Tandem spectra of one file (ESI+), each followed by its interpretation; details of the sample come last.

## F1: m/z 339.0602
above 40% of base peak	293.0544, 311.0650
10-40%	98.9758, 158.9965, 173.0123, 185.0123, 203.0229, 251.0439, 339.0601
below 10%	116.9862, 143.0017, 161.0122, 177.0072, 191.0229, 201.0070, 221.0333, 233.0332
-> Likely metal adduct ion. Retention time: 20 s.

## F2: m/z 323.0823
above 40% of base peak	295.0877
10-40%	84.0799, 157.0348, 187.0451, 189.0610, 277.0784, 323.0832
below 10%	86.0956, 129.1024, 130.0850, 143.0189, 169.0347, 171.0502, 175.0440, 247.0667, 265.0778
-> Neutral losses: CO to 295.0877, CH2O2 to 277.0784. Formula: undetermined. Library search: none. Retention time: 21 s.

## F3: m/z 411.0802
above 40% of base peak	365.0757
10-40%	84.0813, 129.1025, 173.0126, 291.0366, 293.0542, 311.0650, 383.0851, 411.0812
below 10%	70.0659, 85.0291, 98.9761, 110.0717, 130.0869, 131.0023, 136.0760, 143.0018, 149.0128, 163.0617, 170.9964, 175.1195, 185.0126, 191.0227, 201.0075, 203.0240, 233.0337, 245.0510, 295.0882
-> Neutral losses: CO to 383.0851, CH2O2 to 365.0757. Fragments with one fitting formula: 136.0760 C8H10NO+, 129.1025 C6H13N2O+, 110.0717 C5H8N3+, 85.0291 C4H5O2+, 84.0813 C5H10N+, 70.0659 C4H8N+. Often a marker: 84.0813 (lysine or pipecolate immonium); isomers are possible. Formula: undetermined. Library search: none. Retention time: 22 s.

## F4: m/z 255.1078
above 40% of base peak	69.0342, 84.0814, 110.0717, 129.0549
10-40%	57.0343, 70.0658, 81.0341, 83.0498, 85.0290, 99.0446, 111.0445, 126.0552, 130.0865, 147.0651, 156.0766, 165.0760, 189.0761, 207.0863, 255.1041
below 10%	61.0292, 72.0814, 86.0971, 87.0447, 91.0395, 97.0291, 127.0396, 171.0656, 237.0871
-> Fragments with one fitting formula: 165.0760 C6H13O5+, 156.0766 C6H10N3O2+, 130.0865 C6H12NO2+, 126.0552 C6H8NO2+, 110.0717 C5H8N3+, 91.0395 C3H7O3+, 87.0447 C4H7O2+, 86.0971 C5H12N+, 84.0814 C5H10N+, 72.0814 C4H10N+, 70.0658 C4H8N+. Often a marker: 110.0717 (histidine immonium), 84.0814 (lysine or pipecolate immonium), 70.0658 (proline immonium); isomers are possible. Formula: undetermined. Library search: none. Retention time: 22 s.

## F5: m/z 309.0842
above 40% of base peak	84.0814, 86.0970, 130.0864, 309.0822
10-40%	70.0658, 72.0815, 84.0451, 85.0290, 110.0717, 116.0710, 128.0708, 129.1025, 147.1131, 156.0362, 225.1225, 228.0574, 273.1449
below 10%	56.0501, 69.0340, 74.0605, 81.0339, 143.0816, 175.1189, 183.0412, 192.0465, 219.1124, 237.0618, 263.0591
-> Fragments with one fitting formula: 147.1131 C6H15N2O2+, 143.0816 C6H11N2O2+, 130.0864 C6H12NO2+, 129.1025 C6H13N2O+, 128.0708 C6H10NO2+, 116.0710 C5H10NO2+, 110.0717 C5H8N3+, 86.0970 C5H12N+, 85.0290 C4H5O2+, 84.0814 C5H10N+, 84.0451 C4H6NO+, 81.0339 C5H5O+, 74.0605 C3H8NO+, 70.0658 C4H8N+, 69.0340 C4H5O+, 56.0501 C3H6N+. Often a marker: 86.0970 (leucine or isoleucine immonium), 84.0814 (lysine or pipecolate immonium), 84.0451 (glutamate or glutamine fragment); isomers are possible. Formula: undetermined. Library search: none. Retention time: 24 s.

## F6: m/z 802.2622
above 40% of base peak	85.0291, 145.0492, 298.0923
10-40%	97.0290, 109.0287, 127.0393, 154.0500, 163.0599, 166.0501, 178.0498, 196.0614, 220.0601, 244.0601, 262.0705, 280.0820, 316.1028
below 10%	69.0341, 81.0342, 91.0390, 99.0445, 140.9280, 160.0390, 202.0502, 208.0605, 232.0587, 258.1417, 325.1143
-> Fragments with one fitting formula: 154.0500 C7H8NO3+, 127.0393 C6H7O3+, 109.0287 C6H5O2+, 99.0445 C5H7O2+, 97.0290 C5H5O2+, 91.0390 C3H7O3+, 85.0291 C4H5O2+, 81.0342 C5H5O+, 69.0341 C4H5O+. Formula: undetermined. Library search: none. Retention time: 27 s.

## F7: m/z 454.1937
above 40% of base peak	454.1935 [C19H28N5O8+ (precursor)]
10-40%	70.0658 [C4H8N+], 84.0814 [C5H10N+], 110.0716 [C5H8N3+], 301.1525 [C14H23NO6+•], 373.1494 [C15H23N3O8+•], 391.1615 [C18H23N4O6+ (CH5NO2 lost)], 436.1823 [C19H26N5O7+ (H2O lost)]
below 10%	60.0451 [C2H6NO+], 72.0815 [C4H10N+], 84.0450 [C4H6NO+], 86.0972 [C5H12N+], 97.0290 [C5H5O2+], 115.0868 [C5H11N2O+], 116.0711 [C5H10NO2+], 120.0808 [C8H10N+], 129.1024 [C6H13N2O+], 136.0764 [C8H10NO+], 158.0937, 173.1293 [C8H17N2O2+], 182.0797, 186.0880 [C7H12N3O3+], 213.1227, 279.0991 [C13H15N2O5+], 321.1204 [C14H17N4O5+], 339.1299 [C14H19N4O6+], 355.1402, 409.1736 [C18H25N4O7+ (CH3NO lost)]
-> Ion formula probably C19H28N5O8+. Retention time: 30 s.

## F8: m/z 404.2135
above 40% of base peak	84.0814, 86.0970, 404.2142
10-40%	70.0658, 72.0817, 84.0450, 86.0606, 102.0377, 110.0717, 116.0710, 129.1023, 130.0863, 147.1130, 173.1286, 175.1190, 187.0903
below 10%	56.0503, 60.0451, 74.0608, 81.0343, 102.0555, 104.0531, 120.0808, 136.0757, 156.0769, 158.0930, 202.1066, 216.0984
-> Fragments with one fitting formula: 173.1286 C8H17N2O2+, 158.0930 C6H12N3O2+, 156.0769 C6H10N3O2+, 147.1130 C6H15N2O2+, 136.0757 C8H10NO+, 130.0863 C6H12NO2+, 129.1023 C6H13N2O+, 120.0808 C8H10N+, 116.0710 C5H10NO2+, 110.0717 C5H8N3+, 102.0555 C4H8NO2+, 86.0970 C5H12N+, 86.0606 C4H8NO+, 84.0814 C5H10N+, 84.0450 C4H6NO+, 74.0608 C3H8NO+, 70.0658 C4H8N+, 60.0451 C2H6NO+. Often a marker: 110.0717 (histidine immonium), 86.0970 (leucine or isoleucine immonium), 84.0814 (lysine or pipecolate immonium); isomers are possible. Formula: undetermined. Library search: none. Retention time: 32 s.

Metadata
Source: Homo sapiens
Acquired on: Q Exactive
Study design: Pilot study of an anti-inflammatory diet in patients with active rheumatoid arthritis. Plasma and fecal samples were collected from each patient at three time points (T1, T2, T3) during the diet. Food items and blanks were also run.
Treatment: anti-inflammatory diet
Method: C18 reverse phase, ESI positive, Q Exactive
Time: visit T2
Material: feces
Extract: methanol-water (1:1)
Clinical group: rheumatoid arthritis
Data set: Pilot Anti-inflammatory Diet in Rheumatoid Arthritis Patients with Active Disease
Tags: rheumatoid arthritis, diet
Repository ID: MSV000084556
